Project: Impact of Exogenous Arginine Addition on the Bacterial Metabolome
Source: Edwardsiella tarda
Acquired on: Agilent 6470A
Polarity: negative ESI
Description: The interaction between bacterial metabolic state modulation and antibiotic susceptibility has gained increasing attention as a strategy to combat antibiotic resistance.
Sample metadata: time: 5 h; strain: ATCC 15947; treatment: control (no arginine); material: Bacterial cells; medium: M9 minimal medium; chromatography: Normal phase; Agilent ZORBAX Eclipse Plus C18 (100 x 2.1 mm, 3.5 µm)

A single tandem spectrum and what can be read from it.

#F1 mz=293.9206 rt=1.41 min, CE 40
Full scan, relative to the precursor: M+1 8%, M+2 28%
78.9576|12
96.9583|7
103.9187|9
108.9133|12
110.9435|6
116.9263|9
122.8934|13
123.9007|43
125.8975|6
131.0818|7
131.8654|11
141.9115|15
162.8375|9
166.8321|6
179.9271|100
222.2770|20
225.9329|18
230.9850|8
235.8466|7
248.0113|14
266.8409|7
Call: Reads as inorganic or metal-containing ion. (p = 0.65)
